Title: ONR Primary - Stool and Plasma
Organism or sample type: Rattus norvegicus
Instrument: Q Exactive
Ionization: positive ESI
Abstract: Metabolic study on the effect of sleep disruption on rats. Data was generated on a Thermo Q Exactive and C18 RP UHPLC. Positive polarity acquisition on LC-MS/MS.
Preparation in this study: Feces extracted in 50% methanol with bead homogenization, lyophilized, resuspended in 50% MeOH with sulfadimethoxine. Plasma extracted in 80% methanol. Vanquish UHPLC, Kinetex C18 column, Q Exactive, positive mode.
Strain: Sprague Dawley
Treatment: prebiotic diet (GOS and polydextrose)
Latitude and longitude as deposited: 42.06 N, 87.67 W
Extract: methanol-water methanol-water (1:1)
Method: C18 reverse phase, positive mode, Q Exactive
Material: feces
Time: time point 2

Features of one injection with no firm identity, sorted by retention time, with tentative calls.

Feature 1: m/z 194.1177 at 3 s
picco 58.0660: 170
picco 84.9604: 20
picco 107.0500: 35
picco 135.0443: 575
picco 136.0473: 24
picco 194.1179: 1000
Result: [M]+ of C11H16NO2; best candidate, uncertain: (4-carboxyphenyl)methyl-trimethylazanium, C[N+](C)(C)Cc1ccc(C(=O)O)cc1. (p = 0.57).
Possible structures for C11H16NO2 [M]+ (probability): (4-carboxyphenyl)methyl-trimethylazanium, C[N+](C)(C)Cc1ccc(C(=O)O)cc1: 0.57; (3-carboxyphenyl)methyl-trimethylazanium, C[N+](C)(C)Cc1cccc(C(=O)O)c1: 0.06; other: 0.37
Peak formulas, by exact mass: 194.1179: C11H16NO2+ precursor; 135.0443: C8H7O2+ (loss of C3H9N); 107.0500: C7H7O+ (loss of C4H9NO); 58.0660: C3H8N+ (loss of C8H8O2)

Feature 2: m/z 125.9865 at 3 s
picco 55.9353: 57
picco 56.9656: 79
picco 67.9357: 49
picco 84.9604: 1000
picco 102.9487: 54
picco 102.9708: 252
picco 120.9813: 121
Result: Reads as inorganic or metal-containing ion. (p = 0.80)

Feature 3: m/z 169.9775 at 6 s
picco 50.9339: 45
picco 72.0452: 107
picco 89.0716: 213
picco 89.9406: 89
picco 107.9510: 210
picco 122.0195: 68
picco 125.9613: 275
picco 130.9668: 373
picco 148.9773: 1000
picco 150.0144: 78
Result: Reads as inorganic or metal-containing ion. (p = 0.80)

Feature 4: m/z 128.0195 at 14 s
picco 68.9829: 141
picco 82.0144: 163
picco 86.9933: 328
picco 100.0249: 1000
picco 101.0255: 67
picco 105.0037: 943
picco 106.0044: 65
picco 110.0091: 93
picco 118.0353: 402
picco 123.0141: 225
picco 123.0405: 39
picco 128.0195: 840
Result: Probably not a sample metabolite as such: magnesium adduct ion, MgC3H6NO3+. (p = 0.73)

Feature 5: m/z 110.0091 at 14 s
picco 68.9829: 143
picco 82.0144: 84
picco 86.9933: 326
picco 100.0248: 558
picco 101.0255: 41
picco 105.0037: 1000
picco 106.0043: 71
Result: Probably not a sample metabolite as such: magnesium adduct ion, MgC3H4NO2+. (p = 0.96)

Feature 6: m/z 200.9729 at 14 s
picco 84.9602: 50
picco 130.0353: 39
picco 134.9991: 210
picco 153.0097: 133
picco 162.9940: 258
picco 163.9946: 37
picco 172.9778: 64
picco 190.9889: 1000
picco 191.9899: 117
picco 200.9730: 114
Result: Probably not a sample metabolite as such: magnesium adduct ion, MgC8H3NO2S+. (p = 0.62)

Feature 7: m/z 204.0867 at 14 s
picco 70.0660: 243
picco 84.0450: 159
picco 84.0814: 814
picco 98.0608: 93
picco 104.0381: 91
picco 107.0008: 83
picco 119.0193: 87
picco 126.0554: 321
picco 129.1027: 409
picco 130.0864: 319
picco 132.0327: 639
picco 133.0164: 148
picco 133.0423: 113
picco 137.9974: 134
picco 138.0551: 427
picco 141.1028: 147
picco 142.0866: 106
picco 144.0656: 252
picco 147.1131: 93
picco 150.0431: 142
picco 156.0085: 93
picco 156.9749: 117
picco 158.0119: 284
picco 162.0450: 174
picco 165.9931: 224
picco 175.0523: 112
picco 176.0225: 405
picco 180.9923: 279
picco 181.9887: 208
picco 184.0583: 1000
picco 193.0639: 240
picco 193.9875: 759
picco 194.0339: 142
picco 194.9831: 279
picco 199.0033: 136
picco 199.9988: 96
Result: Ion formula C8H14NO5+; adduct and structure open. This scan alone may not settle the call. Some main peaks are unassigned, so the spectrum may be mixed.

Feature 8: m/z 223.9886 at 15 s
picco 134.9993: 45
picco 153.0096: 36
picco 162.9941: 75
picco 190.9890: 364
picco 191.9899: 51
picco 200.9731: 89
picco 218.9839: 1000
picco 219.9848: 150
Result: Reads as metal adduct ion. (p = 0.58)

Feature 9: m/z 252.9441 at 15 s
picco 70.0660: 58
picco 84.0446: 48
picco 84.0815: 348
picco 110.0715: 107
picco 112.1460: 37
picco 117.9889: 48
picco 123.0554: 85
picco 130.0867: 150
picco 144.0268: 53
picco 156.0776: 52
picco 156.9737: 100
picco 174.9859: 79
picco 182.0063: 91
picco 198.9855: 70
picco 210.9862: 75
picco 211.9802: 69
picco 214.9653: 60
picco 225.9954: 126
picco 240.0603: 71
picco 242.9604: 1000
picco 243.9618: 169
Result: No confident match or formula.

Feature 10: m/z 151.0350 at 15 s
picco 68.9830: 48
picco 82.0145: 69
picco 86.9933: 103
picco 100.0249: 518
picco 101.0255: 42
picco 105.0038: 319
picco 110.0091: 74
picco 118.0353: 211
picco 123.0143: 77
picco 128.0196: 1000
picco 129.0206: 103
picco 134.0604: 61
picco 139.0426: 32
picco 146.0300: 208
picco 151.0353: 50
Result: Probably not a sample metabolite as such: magnesium adduct ion, MgC5H7N2O2+. (p = 0.79)

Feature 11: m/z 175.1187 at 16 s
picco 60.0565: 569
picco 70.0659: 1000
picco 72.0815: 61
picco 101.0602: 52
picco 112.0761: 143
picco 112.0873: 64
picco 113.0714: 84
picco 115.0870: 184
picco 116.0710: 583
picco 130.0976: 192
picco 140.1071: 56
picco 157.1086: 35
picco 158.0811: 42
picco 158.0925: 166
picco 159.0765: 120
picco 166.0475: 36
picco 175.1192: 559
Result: [M+H]+ of C6H14N4O2; best candidate, uncertain: Arginine, NC(N)=NCCCC(N)C(=O)O. (p = 0.67).
Possible structures for C6H14N4O2 [M+H]+ (probability): Arginine, NC(N)=NCCCC(N)C(=O)O: 0.67; other: 0.33
Peak formulas, by exact mass: 175.1192: C6H15N4O2+ precursor; 158.0925: C6H12N3O2+ (loss of NH3); 130.0976: C5H12N3O+ (loss of CH3NO); 116.0710: C5H10NO2+ (loss of CH5N3); 115.0870: C5H11N2O+ (loss of CH4N2O); 113.0714: C5H9N2O+ (loss of CH6N2O); 112.0873: C5H10N3+ (loss of CH5NO2); 72.0815: C4H10N+ (loss of C2H5N3O2); 70.0659: C4H8N+ (loss of C2H7N3O2)

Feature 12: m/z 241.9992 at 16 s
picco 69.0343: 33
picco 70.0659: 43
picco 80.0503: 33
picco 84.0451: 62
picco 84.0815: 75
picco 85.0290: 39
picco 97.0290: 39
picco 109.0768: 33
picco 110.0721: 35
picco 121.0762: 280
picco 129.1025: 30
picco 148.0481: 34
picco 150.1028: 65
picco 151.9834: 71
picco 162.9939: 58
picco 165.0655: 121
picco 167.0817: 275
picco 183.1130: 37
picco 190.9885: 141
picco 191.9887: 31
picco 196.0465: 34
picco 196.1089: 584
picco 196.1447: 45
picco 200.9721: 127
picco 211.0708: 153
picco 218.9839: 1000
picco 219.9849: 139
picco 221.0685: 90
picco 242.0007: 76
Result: Reads as inorganic or metal-containing ion. This scan alone may not settle the call. (p = 0.77)

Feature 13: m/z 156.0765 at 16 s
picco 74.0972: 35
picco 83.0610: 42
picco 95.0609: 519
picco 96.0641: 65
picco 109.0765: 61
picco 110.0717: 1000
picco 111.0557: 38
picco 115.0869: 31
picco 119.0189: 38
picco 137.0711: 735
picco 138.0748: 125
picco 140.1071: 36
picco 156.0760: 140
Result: Likely histidine, NC(Cc1c[nH]cn1)C(=O)O (C6H9N3O2, [M+H]+). (p = 0.82).
Possible structures for C6H9N3O2 [M+H]+ (probability): histidine, NC(Cc1c[nH]cn1)C(=O)O: 0.82; other: 0.18
Peak formulas, by exact mass: 156.0760: C6H10N3O2+ precursor; 110.0717: C5H8N3+ histidine immonium; 95.0609: C5H7N2+ (loss of CH3NO2); 83.0610: C4H7N2+ (loss of C2H3NO2)

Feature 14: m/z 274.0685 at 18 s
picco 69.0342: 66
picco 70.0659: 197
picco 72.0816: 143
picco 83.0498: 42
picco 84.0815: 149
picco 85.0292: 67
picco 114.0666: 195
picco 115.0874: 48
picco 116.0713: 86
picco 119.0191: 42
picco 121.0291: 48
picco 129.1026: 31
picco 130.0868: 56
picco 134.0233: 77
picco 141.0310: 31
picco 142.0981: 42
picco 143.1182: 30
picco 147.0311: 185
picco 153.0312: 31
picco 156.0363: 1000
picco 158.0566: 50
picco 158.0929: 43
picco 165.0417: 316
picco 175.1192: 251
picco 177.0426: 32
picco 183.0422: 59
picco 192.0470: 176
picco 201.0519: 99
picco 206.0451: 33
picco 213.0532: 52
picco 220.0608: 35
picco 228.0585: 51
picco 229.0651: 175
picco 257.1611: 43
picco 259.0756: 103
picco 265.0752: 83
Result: Ion formula C9H17KNO6+; adduct and structure open. Another ion of the same compound would help confirm this.

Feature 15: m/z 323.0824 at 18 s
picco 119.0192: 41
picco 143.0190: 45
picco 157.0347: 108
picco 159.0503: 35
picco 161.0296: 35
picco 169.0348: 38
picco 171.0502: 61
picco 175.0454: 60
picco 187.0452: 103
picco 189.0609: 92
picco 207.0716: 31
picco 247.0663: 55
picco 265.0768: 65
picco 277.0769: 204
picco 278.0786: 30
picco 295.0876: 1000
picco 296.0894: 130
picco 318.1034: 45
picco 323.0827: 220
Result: Losses from the precursor: CO to 295.0876, CH2O2 to 277.0769.

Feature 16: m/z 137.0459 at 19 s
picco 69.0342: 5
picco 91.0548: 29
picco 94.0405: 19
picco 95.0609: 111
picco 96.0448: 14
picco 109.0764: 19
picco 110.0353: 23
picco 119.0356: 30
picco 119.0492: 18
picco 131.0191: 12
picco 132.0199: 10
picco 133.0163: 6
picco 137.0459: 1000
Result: Ion formula C5H5N4O+; adduct and structure open.
